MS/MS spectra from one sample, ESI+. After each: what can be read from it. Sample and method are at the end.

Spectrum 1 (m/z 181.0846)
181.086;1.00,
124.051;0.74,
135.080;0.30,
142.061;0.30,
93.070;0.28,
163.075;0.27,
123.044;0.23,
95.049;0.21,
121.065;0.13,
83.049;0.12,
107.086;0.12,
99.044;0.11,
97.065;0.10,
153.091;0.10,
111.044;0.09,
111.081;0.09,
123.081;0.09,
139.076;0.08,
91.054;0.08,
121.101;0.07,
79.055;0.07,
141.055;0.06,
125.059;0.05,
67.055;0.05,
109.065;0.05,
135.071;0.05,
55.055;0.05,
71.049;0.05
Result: Ion formula probably C10H13O3+. It comes off at 57 s.
Assigned peaks: 181.086 = precursor | 163.075 = C10H11O2+ (H2O lost) | 153.091 = C9H13O2+ (CO lost) | 141.055 = C7H9O3+ (C3H4 lost) | 139.076 = C8H11O2+ (C2H2O lost) | 135.080 = C9H11O+ (CH2O2 lost) | 125.059 = C7H9O2+ (C3H4O lost) | 123.081 = C8H11O+ (C2H2O2 lost) | 123.044 = C7H7O2+ (C3H6O lost) | 121.065 = C8H9O+ (C2H4O2 lost) | 111.081 = C7H11O+ (C3H2O2 lost) | 111.044 = C6H7O2+ (C4H6O lost) | 109.065 = C7H9O+ (C3H4O2 lost) | 107.086 = C8H11+ (C2H2O3 lost) | 99.044 = C5H7O2+ (C5H6O lost) | 97.065 = C6H9O+ (C4H4O2 lost) | 95.049 = C6H7O+ (C4H6O2 lost) | 93.070 = C7H9+ (C3H4O3 lost) | 91.054 = C7H7+ (C3H6O3 lost) | 83.049 = C5H7O+ (C5H6O2 lost) | 79.055 = C6H7+ | 71.049 = C4H7O+ | 67.055 = C5H7+ | 55.055 = C4H7+

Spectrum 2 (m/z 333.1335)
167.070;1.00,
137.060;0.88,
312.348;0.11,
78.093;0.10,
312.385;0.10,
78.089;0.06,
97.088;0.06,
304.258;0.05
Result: Ion formula probably C18H21O6+. It comes off at 99 s.
Assigned peaks: 167.070 = C9H11O3+ | 137.060 = C8H9O2+

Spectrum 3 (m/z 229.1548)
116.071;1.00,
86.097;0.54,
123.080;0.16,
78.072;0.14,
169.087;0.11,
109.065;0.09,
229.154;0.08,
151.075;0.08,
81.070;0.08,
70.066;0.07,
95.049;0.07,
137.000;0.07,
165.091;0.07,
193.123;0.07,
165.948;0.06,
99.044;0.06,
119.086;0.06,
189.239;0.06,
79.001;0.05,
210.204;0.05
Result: [M+H]+ of C11H20N2O3; a weak lead is H-Ile-Pro-OH, CCC(C)C(N)C(=O)N1CCCC1C(=O)O or something close to it. Likely class: Carboxylic acids and derivatives. It comes off at 66 s.
Assigned peaks: 229.154 = precursor | 169.087 = C9H13O3+ (C2H8N2 lost) | 165.091 = C10H13O2+ (CH8N2O lost) | 151.075 = C9H11O2+ (C2H10N2O lost) | 123.080 = C8H11O+ | 119.086 = C9H11+ | 116.071 = C5H10NO2+ | 109.065 = C7H9O+ | 99.044 = C5H7O2+ | 95.049 = C6H7O+ | 86.097 = C5H12N+ | 81.070 = C6H9+ | 70.066 = C4H8N+
Structure candidates for C11H20N2O3 [M+H]+, most likely first: H-Ile-Pro-OH, CCC(C)C(N)C(=O)N1CCCC1C(=O)O, p=29% | Leucylproline, CC(C)CC(N)C(=O)N1CCCC1C(=O)O, p=19% | not listed, p=52%

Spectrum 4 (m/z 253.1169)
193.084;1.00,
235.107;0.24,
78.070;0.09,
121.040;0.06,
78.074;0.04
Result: Ion formula probably C10H18N2NaO4+. A better scan would help confirm this. It comes off at 67 s.
Assigned peaks: 193.084 = C9H14NaO3+ (CH4N2O lost) | 121.040 = C6H5N2O+

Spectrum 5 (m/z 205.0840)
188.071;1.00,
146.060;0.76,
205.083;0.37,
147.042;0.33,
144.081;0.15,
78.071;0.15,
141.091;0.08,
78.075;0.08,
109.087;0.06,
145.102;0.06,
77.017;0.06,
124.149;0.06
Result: Ion formula probably C10H14NaO3+. This ion alone may not settle the call. Much of the strong signal is not assigned to this ion. It comes off at 66 s.

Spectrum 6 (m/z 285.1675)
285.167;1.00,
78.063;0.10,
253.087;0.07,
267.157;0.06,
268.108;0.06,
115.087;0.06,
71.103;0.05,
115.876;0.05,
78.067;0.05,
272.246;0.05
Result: Ion formula probably C13H26NaO5+. A better scan would help confirm this. It comes off at 55 s.

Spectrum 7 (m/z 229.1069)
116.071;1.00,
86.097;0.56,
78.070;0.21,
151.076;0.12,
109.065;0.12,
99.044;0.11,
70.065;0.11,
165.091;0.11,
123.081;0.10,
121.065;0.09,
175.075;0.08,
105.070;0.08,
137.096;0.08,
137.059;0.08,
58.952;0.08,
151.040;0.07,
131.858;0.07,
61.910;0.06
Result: Mass differences fit CH2O2 + H2O to 165.091. Fragments with one fitting formula: 165.091 C10H13O2+, 151.076 C9H11O2+, 123.081 C8H11O+, 121.065 C8H9O+, 109.065 C7H9O+, 105.070 C8H9+, 99.044 C5H7O2+, 86.097 C5H12N+, 70.065 C4H8N+. Often a marker: 86.097 (leucine or isoleucine immonium); isomers are possible. No formula scored well. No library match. It comes off at 68 s.

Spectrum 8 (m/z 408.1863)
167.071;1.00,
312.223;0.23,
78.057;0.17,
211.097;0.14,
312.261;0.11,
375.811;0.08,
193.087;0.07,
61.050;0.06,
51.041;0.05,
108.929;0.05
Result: Ion formula probably C17H30NO10+. A better scan would help confirm this. It comes off at 40 s.
Assigned peaks: 211.097 = C11H15O4+ | 193.087 = C11H13O3+ | 167.071 = C9H11O3+
Structure candidates for C17H26O10 [M+NH4]+, most likely first: Todatriol glucoside, COc1cc(CC(O)COC2OC(CO)C(O)C(O)C2O)cc(O)c1OC, p=22% | COc1cc(CC(O)COC2OC(CO)C(O)C(O)C2O)cc(OC)c1O, p=5% | COc1c(O)ccc(CC(O)COC2OC(CO)C(O)C(O)C2O)c1OC, p=3% | not listed, p=70%

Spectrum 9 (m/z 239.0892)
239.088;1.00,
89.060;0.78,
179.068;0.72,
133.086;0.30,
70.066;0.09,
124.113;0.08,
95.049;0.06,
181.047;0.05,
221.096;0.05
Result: Mass differences fit C2H4O2 to 179.068. Fragments with one fitting formula: 133.086 C6H13O3+, 95.049 C6H7O+, 89.060 C4H9O2+, 70.066 C4H8N+. Often a marker: 133.086 (polyethylene glycol unit), 89.060 (polyethylene glycol unit); isomers are possible. No formula scored well. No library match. It comes off at 34 s.

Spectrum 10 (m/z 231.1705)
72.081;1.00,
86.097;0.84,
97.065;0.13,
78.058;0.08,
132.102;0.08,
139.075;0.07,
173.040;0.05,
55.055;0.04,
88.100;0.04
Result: [M+H]+ of C11H22N2O3; a weak lead is ValylIsoleucine, CCC(C)C(NC(=O)C(N)C(C)C)C(=O)O or something close to it. It comes off at 47 s.
Assigned peaks: 139.075 = C8H11O2+ (C3H12N2O lost) | 132.102 = C6H14NO2+ (C5H9NO lost) | 97.065 = C6H9O+ | 86.097 = C5H12N+ | 72.081 = C4H10N+ | 55.055 = C4H7+

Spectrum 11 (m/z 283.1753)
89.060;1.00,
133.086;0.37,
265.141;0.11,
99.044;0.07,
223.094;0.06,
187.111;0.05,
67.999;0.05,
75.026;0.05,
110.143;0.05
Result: Tentatively Hexaethylene glycol, OCCOCCOCCOCCOCCOCCO (C12H26O7, [M+H]+). It comes off at 89 s.
Assigned peaks: 133.086 = C6H13O3+ | 99.044 = C5H7O2+ | 89.060 = C4H9O2+
Structure candidates for C12H26O7 [M+H]+, most likely first: Hexaethylene glycol, OCCOCCOCCOCCOCCOCCO, p=66% | not listed, p=34%

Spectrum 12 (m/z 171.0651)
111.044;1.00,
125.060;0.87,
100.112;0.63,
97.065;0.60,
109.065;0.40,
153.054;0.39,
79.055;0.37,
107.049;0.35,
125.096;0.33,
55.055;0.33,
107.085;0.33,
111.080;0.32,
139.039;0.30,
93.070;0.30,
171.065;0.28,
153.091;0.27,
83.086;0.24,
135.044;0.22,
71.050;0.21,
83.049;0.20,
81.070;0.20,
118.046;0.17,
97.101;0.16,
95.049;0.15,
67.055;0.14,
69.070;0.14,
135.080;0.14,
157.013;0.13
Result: C8H11O4+; most likely C8H10O4 as [M+H]+. No structure assigned. It comes off at 50 s.
Assigned peaks: 171.065 = precursor | 153.054 = C8H9O3+ (H2O lost) | 139.039 = C7H7O3+ (CH4O lost) | 135.044 = C8H7O2+ (2 H2O lost) | 125.060 = C7H9O2+ (CH2O2 lost) | 111.044 = C6H7O2+ (C2H4O2 lost) | 109.065 = C7H9O+ (CH2O3 lost) | 107.049 = C7H7O+ (CH2O2 + H2O lost) | 97.065 = C6H9O+ (C2H2O3 lost) | 95.049 = C6H7O+ (C2H4O3 lost) | 93.070 = C7H9+ (CH2O4 lost) | 83.086 = C6H11+ (C2O4 lost) | 83.049 = C5H7O+ (C3H4O3 lost) | 81.070 = C6H9+ (C2H2O4 lost) | 79.055 = C6H7+ (C2H4O4 lost) | 71.050 = C4H7O+ | 69.070 = C5H9+ | 67.055 = C5H7+ | 55.055 = C4H7+
Structure candidates for C8H10O4 [M+H]+, most likely first: 3,4-dihydroxyphenylglycol, OCC(O)c1ccc(O)c(O)c1, p=7% | 1,6-dihydroxy-2-methylcyclohexa-2,4-dienecarboxylic acid, CC1=CC=CC(O)C1(O)C(=O)O, p=3% | not listed, p=90%

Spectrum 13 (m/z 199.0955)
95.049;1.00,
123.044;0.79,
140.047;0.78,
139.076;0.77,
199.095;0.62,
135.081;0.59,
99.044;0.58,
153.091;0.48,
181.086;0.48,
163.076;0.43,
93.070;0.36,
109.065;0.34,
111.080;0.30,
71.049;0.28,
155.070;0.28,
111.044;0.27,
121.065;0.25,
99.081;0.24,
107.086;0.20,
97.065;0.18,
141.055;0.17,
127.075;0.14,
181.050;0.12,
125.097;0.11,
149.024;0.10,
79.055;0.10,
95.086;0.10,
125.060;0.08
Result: Mass differences fit H2O to 181.086, CH2O2 to 153.091, C2H4O2 to 139.076, CH2O2 + H2O to 135.081. Fragments with one fitting formula: 155.070 C8H11O3+, 153.091 C9H13O2+, 141.055 C7H9O3+, 139.076 C8H11O2+, 135.081 C9H11O+, 127.075 C7H11O2+, 125.097 C8H13O+, 125.060 C7H9O2+, 123.044 C7H7O2+, 121.065 C8H9O+, 111.080 C7H11O+, 111.044 C6H7O2+, 109.065 C7H9O+, 107.086 C8H11+, 99.081 C6H11O+, 99.044 C5H7O2+, 97.065 C6H9O+, 95.086 C7H11+, 95.049 C6H7O+, 93.070 C7H9+, 79.055 C6H7+, 71.049 C4H7O+. No formula scored well. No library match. It comes off at 41 s.

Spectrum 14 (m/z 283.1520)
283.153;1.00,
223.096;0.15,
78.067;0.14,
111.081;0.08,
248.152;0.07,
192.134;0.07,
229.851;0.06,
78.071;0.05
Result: Ion formula probably C13H24NaO5+. A better scan would help confirm this. It comes off at 58 s.

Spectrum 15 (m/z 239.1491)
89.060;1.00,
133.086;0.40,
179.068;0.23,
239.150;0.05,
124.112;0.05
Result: Tentatively pentaethylene glycol, OCCOCCOCCOCCOCCO (C10H22O6, [M+H]+). It comes off at 36 s.
Assigned peaks: 239.150 = precursor | 133.086 = C6H13O3+ | 89.060 = C4H9O2+
Structure candidates for C10H22O6 [M+H]+, most likely first: pentaethylene glycol, OCCOCCOCCOCCOCCO, p=52% | not listed, p=48%

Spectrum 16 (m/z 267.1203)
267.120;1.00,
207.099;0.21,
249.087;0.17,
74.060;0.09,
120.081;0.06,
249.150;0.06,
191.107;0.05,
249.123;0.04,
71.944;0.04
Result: Mass differences fit C2H4O2 to 207.099. Fragments with one fitting formula: 120.081 C8H10N+, 74.060 C3H8NO+. Often a marker: 120.081 (phenylalanine immonium); isomers are possible. No formula scored well. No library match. It comes off at 55 s.

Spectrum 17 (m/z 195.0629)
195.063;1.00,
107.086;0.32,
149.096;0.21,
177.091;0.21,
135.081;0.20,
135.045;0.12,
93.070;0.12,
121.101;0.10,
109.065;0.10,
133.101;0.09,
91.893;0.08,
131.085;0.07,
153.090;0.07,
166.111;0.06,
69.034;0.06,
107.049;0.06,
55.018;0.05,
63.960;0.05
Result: Ion formula probably C8H12NaO4+. It comes off at 76 s.

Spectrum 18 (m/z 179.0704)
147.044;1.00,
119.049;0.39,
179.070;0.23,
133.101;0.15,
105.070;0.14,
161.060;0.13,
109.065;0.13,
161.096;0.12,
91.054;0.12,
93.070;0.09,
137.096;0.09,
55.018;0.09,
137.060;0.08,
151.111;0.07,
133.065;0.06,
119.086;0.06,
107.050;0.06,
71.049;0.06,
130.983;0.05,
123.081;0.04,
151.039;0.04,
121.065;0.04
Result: [M+H]+ of C10H10O3; a weak lead is Methyl 4-hydroxycinnamate, COC(=O)C=Cc1ccc(O)cc1 or something close to it. It comes off at 95 s.
Assigned peaks: 179.070 = precursor | 161.060 = C10H9O2+ (H2O lost) | 151.039 = C8H7O3+ (C2H4 lost) | 147.044 = C9H7O2+ (CH4O lost) | 137.060 = C8H9O2+ (C2H2O lost) | 133.065 = C9H9O+ (CH2O2 lost) | 123.081 = C8H11O+ (C2O2 lost) | 121.065 = C8H9O+ (C2H2O2 lost) | 119.049 = C8H7O+ (C2H4O2 lost) | 109.065 = C7H9O+ (C3H2O2 lost) | 107.050 = C7H7O+ (C3H4O2 lost) | 105.070 = C8H9+ (C2H2O3 lost) | 93.070 = C7H9+ (C3H2O3 lost) | 91.054 = C7H7+ (C3H4O3 lost) | 71.049 = C4H7O+ | 55.018 = C3H3O+
Structure candidates for C10H10O3 [M+H]+, most likely first: Methyl 4-hydroxycinnamate, COC(=O)C=Cc1ccc(O)cc1, p=39% | Coniferyl aldehyde, COc1cc(C=CC=O)ccc1O, p=7% | not listed, p=54%

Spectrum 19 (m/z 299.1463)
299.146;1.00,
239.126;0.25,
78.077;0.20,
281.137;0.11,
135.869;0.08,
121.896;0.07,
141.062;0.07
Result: C13H24NaO6+; most likely C13H24O6 as [M+Na]+. No structure assigned. It comes off at 82 s.

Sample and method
Species: Homo sapiens
Mass spectrometer: Q Exactive
Study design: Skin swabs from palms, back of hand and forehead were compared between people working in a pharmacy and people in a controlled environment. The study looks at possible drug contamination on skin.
This injection: material: skin swab
Title: Pharm vs Control Skin study
Accession: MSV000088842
